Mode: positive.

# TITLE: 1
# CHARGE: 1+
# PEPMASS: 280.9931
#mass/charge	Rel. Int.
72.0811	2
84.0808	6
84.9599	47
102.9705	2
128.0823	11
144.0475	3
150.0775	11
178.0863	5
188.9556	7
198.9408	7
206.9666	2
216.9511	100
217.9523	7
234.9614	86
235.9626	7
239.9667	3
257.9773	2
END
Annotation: Likely inorganic or metal-containing ion. Confidence 0.80. Observed at 0.3 min.

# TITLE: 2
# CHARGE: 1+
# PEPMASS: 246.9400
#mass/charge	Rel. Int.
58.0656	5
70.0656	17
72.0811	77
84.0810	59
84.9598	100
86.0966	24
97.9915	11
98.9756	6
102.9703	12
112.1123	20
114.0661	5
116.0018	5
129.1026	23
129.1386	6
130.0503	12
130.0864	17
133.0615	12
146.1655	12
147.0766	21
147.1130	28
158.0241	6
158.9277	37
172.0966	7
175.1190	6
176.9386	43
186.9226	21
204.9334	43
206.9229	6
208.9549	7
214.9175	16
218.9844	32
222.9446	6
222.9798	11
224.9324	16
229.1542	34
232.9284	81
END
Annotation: No formula scored well. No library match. Observed at 0.3 min.

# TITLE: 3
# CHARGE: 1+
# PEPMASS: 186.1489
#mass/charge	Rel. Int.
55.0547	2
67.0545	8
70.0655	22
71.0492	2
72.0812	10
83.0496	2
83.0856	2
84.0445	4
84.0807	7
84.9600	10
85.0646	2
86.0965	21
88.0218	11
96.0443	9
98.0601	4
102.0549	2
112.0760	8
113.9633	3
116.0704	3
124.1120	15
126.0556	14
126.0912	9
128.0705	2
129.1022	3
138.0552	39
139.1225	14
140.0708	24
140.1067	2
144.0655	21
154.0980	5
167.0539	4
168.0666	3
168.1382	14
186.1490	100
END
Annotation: Likely formula C10H19NO2 ([M+H]+, ion C10H20NO2+). Observed at 0.5 min.

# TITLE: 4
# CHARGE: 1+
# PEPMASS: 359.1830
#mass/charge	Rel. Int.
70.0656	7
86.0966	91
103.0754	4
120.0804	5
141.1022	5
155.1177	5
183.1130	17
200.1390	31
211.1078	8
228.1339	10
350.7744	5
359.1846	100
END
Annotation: By mass alone: 120.0804 C8H10N+, 86.0966 C5H12N+, 70.0656 C4H8N+. Possible markers: 86.0966 (leucine or isoleucine immonium). No formula scored well. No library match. Observed at 2.6 min.

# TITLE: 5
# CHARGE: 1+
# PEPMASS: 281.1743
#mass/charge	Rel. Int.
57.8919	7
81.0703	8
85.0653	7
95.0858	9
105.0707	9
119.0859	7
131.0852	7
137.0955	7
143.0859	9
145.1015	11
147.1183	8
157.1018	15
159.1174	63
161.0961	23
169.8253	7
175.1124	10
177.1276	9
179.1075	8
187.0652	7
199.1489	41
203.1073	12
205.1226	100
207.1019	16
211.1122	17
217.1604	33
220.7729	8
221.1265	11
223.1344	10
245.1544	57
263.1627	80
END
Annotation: Likely formula C16H24O4 ([M+H]+, ion C16H25O4+). Confidence 0.72. Observed at 2.8 min.
Fragment ions: 81.0703 C6H9+; 85.0653 C5H9O+; 95.0858 C7H11+; 105.0707 C8H9+; 119.0859 C9H11+; 131.0852 C10H11+; 137.0955 C9H13O+; 143.0859 C11H11+; 145.1015 C11H13+; 159.1174 C12H15+; 161.0961 C11H13O+; 175.1124 C12H15O+; 177.1276 C12H17O+; 179.1075 C11H15O2+; 199.1489 C15H19+ (loss of CH6O4); 203.1073 C13H15O2+ (loss of C3H10O2); 205.1226 C13H17O2+ (loss of C3H8O2); 207.1019 C12H15O3+ (loss of C4H10O); 211.1122 C15H15O+ (loss of CH10O3); 245.1544 C16H21O2+ (loss of 2 H2O)
Chance of each structure for C16H24O4 [M+H]+: 11% CC1CCCC=CC2CC(O)CC2C(O)C=CC(=O)O1; 11% CC1CCC2C(C)C(=O)OC34CC23C1CCC(C)(O)O4; 78% something else

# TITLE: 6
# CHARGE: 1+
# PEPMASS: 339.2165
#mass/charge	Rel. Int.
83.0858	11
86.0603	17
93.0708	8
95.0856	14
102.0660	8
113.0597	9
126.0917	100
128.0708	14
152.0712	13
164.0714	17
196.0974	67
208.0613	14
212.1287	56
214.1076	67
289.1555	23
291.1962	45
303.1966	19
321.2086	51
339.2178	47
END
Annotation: Neutral losses: 2 H2O to 303.1966. By mass alone: 128.0708 C6H10NO2+, 126.0917 C7H12NO+, 102.0660 C3H8N3O+, 95.0856 C7H11+, 93.0708 C7H9+, 86.0603 C4H8NO+, 83.0858 C6H11+. No formula scored well. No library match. Observed at 2.9 min.

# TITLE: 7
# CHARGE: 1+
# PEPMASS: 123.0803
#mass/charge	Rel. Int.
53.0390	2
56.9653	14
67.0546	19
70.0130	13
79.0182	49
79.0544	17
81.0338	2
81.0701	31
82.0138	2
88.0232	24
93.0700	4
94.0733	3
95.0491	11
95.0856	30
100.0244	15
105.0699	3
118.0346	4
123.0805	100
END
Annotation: Likely formula C8H10O ([M+H]+, ion C8H11O+). Confidence 0.86. Observed at 3.0 min.
Fragment ions: 67.0546 C5H7+ (loss of C3H4O); 79.0182 C5H3O+ (loss of C3H8); 79.0544 C6H7+ (loss of C2H4O); 81.0338 C5H5O+ (loss of C3H6); 81.0701 C6H9+ (loss of C2H2O); 93.0700 C7H9+ (loss of CH2O); 95.0491 C6H7O+ (loss of C2H4); 95.0856 C7H11+ (loss of CO); 105.0699 C8H9+ (loss of H2O); 123.0805 C8H11O+ (precursor)

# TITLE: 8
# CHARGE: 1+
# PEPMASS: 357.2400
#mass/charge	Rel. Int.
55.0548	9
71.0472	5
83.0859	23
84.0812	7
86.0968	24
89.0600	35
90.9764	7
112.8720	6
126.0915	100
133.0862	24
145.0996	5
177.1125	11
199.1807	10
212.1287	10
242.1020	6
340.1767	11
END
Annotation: By mass alone: 133.0862 C6H13O3+, 126.0915 C7H12NO+, 89.0600 C4H9O2+, 86.0968 C5H12N+, 84.0812 C5H10N+, 83.0859 C6H11+, 55.0548 C4H7+. Possible markers: 133.0862 (polyethylene glycol unit), 89.0600 (polyethylene glycol unit), 86.0968 (leucine or isoleucine immonium). Ranked ion formulas (unconfirmed): C18H33N2O5+ (79% of fragment height). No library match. Observed at 3.2 min.

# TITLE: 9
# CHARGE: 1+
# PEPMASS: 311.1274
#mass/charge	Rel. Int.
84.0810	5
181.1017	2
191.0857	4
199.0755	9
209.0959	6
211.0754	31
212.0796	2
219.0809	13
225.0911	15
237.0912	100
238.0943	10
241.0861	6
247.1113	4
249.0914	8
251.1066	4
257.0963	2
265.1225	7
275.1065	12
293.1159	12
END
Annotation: Likely formula C19H18O4 ([M+H]+, ion C19H19O4+). Confidence 0.85. Observed at 3.2 min.
Fragment ions: 191.0857 C15H11+; 199.0755 C13H11O2+; 209.0959 C15H13O+; 211.0754 C14H11O2+; 219.0809 C16H11O+ (loss of C3H8O3); 225.0911 C15H13O2+ (loss of C4H6O2); 237.0912 C16H13O2+ (loss of C3H6O2); 241.0861 C15H13O3+ (loss of C4H6O); 249.0914 C17H13O2+ (loss of C2H6O2); 251.1066 C17H15O2+ (loss of C2H4O2); 265.1225 C18H17O2+ (loss of CH2O2); 275.1065 C19H15O2+ (loss of 2 H2O)
Chance of each structure for C19H18O4 [M+H]+: 18% O=C1CCc2ccc(O)c(c2)-c2cc(ccc2O)CCC2OC12; 7% O=C1C=CCCc2ccc(O)c(c2)-c2cc(ccc2O)CC1O; 5% O=C1Cc2ccc(O)c(c2)-c2cc(ccc2O)CCCC2OC12; 3% O=C1C=CC(O)Cc2ccc(O)c(c2)-c2cc(ccc2O)CC1; 67% something else

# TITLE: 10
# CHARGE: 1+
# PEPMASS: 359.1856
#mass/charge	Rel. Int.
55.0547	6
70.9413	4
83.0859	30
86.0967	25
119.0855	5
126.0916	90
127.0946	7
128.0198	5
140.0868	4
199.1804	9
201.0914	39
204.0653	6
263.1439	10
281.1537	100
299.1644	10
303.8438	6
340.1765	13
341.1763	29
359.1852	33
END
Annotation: Neutral losses: H2O to 341.1763. By mass alone: 126.0916 C7H12NO+, 119.0855 C9H11+, 86.0967 C5H12N+, 83.0859 C6H11+, 55.0547 C4H7+. Possible markers: 86.0967 (leucine or isoleucine immonium). No formula scored well. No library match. Observed at 3.2 min.

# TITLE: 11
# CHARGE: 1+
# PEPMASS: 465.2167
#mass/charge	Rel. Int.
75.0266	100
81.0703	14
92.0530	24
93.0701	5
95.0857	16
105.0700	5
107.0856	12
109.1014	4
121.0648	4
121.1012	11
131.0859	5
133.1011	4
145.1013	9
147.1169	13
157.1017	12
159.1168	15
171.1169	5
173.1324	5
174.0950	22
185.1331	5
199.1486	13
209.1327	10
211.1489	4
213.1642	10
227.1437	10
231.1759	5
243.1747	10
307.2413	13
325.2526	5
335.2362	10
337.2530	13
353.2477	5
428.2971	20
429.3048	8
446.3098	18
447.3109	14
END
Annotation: By mass alone: 159.1168 C12H15+, 157.1017 C12H13+, 147.1169 C11H15+, 145.1013 C11H13+, 131.0859 C10H11+, 121.1012 C9H13+, 107.0856 C8H11+, 95.0857 C7H11+, 93.0701 C7H9+, 81.0703 C6H9+. No formula scored well. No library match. Observed at 4.2 min.

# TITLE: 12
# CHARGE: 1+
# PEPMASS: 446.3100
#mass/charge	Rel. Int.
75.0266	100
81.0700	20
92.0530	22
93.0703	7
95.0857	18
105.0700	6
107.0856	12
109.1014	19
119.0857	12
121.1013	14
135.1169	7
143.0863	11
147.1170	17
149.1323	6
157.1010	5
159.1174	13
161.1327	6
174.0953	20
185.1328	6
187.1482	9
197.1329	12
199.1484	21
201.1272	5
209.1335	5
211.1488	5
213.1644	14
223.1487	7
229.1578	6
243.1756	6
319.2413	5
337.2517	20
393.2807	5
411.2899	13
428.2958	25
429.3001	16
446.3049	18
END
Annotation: Ion formula probably C27H44NO2S+. Confidence 0.72. Observed at 4.2 min.
Fragment ions: 75.0266 C3H7S+; 81.0700 C6H9+; 92.0530 C3H10NS+; 93.0703 C7H9+; 95.0857 C7H11+; 105.0700 C8H9+; 107.0856 C8H11+; 109.1014 C8H13+; 119.0857 C9H11+; 121.1013 C9H13+; 135.1169 C10H15+; 143.0863 C11H11+; 147.1170 C11H15+; 149.1323 C11H17+; 157.1010 C12H13+; 159.1174 C12H15+; 161.1327 C12H17+; 174.0953 C8H16NOS+; 185.1328 C14H17+; 187.1482 C14H19+; 197.1329 C15H17+; 199.1484 C15H19+; 201.1272 C14H17O+; 209.1335 C16H17+; 211.1488 C16H19+; 213.1644 C16H21+; 223.1487 C17H19+; 229.1578 C16H21O+; 243.1756 C17H23O+; 319.2413 C24H31+; 337.2517 C24H33O+; 393.2807 C24H41O2S+ (loss of C3H3N); 446.3049 C27H44NO2S+ (precursor)
Chance of each structure: 17% CSCCNC(=O)CCC(C)C1CCC2C3C(O)C(O)C4CC(O)CCC4(C)C3CCC12C as [M+H-2H2O]+; 6% CSCCNC(=O)CCC(C)C1CCC2C3C(O)CC4CC(=O)CCC4(C)C3CCC12C as [M+H-H2O]+ (in silico); 77% something else

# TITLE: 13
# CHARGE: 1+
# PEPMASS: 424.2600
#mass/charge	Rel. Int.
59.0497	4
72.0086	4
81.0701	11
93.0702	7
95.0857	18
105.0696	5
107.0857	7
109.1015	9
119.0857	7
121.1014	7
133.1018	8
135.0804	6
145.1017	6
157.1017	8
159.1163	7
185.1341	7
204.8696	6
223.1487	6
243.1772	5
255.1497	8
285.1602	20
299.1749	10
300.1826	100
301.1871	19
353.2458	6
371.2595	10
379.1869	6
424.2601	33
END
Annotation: By mass alone: 159.1163 C12H15+, 157.1017 C12H13+, 145.1017 C11H13+, 133.1018 C10H13+, 121.1014 C9H13+, 119.0857 C9H11+, 109.1015 C8H13+, 107.0857 C8H11+, 95.0857 C7H11+, 93.0702 C7H9+, 81.0701 C6H9+. Ranked ion formulas (unconfirmed): C25H34N3O3+ (85% of fragment height). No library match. Observed at 4.2 min.

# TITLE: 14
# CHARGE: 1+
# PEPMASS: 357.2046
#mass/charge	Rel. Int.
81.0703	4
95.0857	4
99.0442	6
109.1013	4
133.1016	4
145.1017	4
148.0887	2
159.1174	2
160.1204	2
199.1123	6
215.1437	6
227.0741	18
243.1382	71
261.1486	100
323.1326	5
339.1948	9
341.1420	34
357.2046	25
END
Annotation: Ion formula probably C20H30NaO4+. This scan alone may not settle the call. Confidence 0.72. Observed at 4.4 min.
Fragment ions: 81.0703 C6H9+; 95.0857 C7H11+; 99.0442 C5H7O2+; 109.1013 C8H13+; 133.1016 C10H13+; 199.1123 C14H15O+; 215.1437 C15H19O+; 243.1382 C16H19O2+; 261.1486 C16H21O3+ (loss of C4H9NaO); 339.1948 C20H28NaO3+ (loss of H2O); 357.2046 C20H30NaO4+ (precursor)

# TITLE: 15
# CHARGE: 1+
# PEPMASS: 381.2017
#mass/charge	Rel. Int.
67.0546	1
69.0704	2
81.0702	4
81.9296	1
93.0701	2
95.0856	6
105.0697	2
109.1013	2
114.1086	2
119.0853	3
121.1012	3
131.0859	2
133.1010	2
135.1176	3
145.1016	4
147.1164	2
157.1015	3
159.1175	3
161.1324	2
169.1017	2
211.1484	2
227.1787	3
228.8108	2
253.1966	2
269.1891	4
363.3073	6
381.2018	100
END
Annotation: By mass alone: 169.1017 C13H13+, 161.1324 C12H17+, 159.1175 C12H15+, 157.1015 C12H13+, 147.1164 C11H15+, 145.1016 C11H13+, 135.1176 C10H15+, 133.1010 C10H13+, 131.0859 C10H11+, 121.1012 C9H13+, 119.0853 C9H11+, 109.1013 C8H13+, 105.0697 C8H9+, 95.0856 C7H11+, 93.0701 C7H9+, 81.0702 C6H9+, 69.0704 C5H9+, 67.0546 C5H7+. No formula scored well. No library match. Observed at 4.9 min.

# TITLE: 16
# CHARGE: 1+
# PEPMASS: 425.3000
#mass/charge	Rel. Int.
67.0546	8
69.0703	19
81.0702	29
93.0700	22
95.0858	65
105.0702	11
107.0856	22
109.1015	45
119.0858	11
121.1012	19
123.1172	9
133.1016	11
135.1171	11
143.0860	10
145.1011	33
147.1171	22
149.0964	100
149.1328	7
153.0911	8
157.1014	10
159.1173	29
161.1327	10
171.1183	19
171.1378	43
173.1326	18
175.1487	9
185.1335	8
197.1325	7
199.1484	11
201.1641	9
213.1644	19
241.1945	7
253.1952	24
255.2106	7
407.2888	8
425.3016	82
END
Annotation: By mass alone: 173.1326 C13H17+, 161.1327 C12H17+, 159.1173 C12H15+, 157.1014 C12H13+, 149.1328 C11H17+, 149.0964 C10H13O+, 147.1171 C11H15+, 145.1011 C11H13+, 143.0860 C11H11+, 135.1171 C10H15+, 133.1016 C10H13+, 123.1172 C9H15+, 121.1012 C9H13+, 119.0858 C9H11+, 109.1015 C8H13+, 107.0856 C8H11+, 105.0702 C8H9+, 95.0858 C7H11+, 93.0700 C7H9+, 81.0702 C6H9+, 69.0703 C5H9+, 67.0546 C5H7+. No formula scored well. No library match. Observed at 5.2 min.

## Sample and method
Sample origin: Rattus norvegicus
Instrument: Q Exactive
Preparation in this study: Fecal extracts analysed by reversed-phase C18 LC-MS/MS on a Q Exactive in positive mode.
Material: feces
Treatment: control diet
Setting: normal light-dark cycle
Title: ONR Primary - Rat - fecal
Tags: ONR, Stool, metabolomics, sleep, GNPS
Repository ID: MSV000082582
